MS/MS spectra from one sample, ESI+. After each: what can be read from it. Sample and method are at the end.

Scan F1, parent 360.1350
[70.0660 / 26 C4H8N+; 71.0693 / 6; 114.0555 / 5 C5H8NO2+; 115.0872 / 86; 116.0710 / 7 C5H10NO2+; 116.0905 / 28; 117.0744 / 5; 132.0659 / 6 C5H10NO3+; 144.0661 / 11 C6H10NO3+; 185.0716 / 57 C11H9N2O+; 197.1541 / 5; 213.0665 / 43 C12H9N2O2+; 257.9709 / 5; 296.1188 / 7 C20H14N3+ (loss of CH2O2 + H2O); 314.1295 / 100 C20H16N3O+ (loss of CH2O2); 324.2735 / 15; 342.2845 / 15; 360.1350 / 53 C21H18N3O3+ precursor]
Which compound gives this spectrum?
Tentative composition C21H18N3O3+. Elutes at 14.3 min.
Possible structures for C21H17N3O3 [M+H]+ (probability): O=C(O)CN=C(c1ccccc1)c1ccccc1NC(=O)c1ccccn1: 0.19; not listed: 0.81

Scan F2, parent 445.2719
[57.0307 / 6; 58.9266 / 5; 73.0215 / 6; 73.0476 / 10; 91.0581 / 32 C4H11S+; 99.1254 / 6; 115.0872 / 12 C5H11N2O+; 159.0716 / 7; 167.0560 / 9; 206.0465 / 75; 240.2329 / 100 C15H30NO+; 280.8783 / 7; 307.2725 / 11 C17H36N2NaO+; 359.0288 / 33; 412.1272 / 7; 445.2716 / 39 C20H42N2NaO5S+ precursor]
Best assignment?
Likely CCCCCCCCCCCC(=O)NCCC[N+](C)(C)CC(O)CS(=O)(=O)[O-] or a close isomer (C20H42N2O5S, [M+Na]+). Likely class: Fatty Acyls. Elutes at 14.3 min.
Possible structures for C20H42N2O5S [M+Na]+ (probability): CCCCCCCCCCCC(=O)NCCC[N+](C)(C)CC(O)CS(=O)(=O)[O-]: 0.73; not listed: 0.27

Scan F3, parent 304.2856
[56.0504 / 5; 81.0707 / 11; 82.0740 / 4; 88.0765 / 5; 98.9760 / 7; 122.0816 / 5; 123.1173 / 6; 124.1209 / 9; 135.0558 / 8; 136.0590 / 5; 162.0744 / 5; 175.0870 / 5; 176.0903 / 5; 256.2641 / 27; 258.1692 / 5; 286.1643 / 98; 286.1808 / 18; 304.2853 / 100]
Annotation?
Composition C17H38NO3+; not identified further. This scan alone may not settle the call. Elutes at 14.3 min.

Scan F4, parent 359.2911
[70.0660 / 24 C4H8N+; 115.0872 / 100 C5H11N2O+; 116.0712 / 10 C5H10NO2+; 133.0977 / 3; 141.0664 / 3; 305.2597 / 3; 323.2703 / 10 C19H35N2O2+ (loss of 2 H2O); 341.2807 / 11 C19H37N2O3+ (loss of H2O); 342.2643 / 2; 359.2912 / 8 C19H39N2O4+ precursor]
What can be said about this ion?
Likely 3-hydroxytetradecanoyl ornithine, CCCCCCCCCCCC(O)CC(=O)NC(CCCN)C(=O)O or a close isomer (C19H38N2O4, [M+H]+). Likely class: Carboxylic acids and derivatives. Elutes at 14.2 min.
Possible structures for C19H38N2O4 [M+H]+ (probability): 3-hydroxytetradecanoyl ornithine, CCCCCCCCCCCC(O)CC(=O)NC(CCCN)C(=O)O: 0.71; not listed: 0.29

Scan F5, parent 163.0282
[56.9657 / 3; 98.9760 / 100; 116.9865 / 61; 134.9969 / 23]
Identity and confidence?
Likely inorganic or metal-containing ion. Elutes at 14.3 min.

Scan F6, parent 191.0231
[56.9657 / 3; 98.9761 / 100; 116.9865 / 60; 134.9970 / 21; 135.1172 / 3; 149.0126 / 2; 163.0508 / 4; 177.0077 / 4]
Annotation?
Likely calcium adduct ion: CaC5H11O5+. Elutes at 14.2 min.

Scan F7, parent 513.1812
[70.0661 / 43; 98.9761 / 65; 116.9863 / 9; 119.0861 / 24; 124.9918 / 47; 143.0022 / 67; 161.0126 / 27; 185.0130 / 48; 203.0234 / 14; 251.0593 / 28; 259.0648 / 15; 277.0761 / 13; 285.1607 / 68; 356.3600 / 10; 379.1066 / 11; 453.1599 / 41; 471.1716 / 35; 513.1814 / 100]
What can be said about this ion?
Losses from the precursor: C2H2O to 471.1716, C2H4O2 to 453.1599. Fragments with one fitting formula: 119.0861 C9H11+. Elutes at 14.1 min.

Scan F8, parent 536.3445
[67.0551 / 3; 71.0501 / 16 C4H7O+; 81.0706 / 15 C6H9+; 85.0292 / 19 C4H5O2+; 107.0863 / 9 C8H11+; 121.1018 / 3; 123.1174 / 36 C9H15+; 129.0553 / 5 C6H9O3+; 131.0862 / 3; 139.1122 / 4 C9H15O+; 149.0966 / 53 C10H13O+; 153.1277 / 4; 167.1072 / 86 C10H15O2+; 185.1179 / 100 C10H17O3+; 203.1284 / 17 C10H19O4+; 244.8190 / 4; 388.2774 / 3; 416.4085 / 3]
Annotation?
Tentative composition C26H50NO10+. Elutes at 14.2 min.

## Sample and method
Organism: Pseudomonas putida
Acquired on: Q Exactive
Preparation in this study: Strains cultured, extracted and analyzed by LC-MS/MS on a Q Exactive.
Sample metadata: strain: NA-1
Data set: Tiny Earth JGI strains Batch 1
Repository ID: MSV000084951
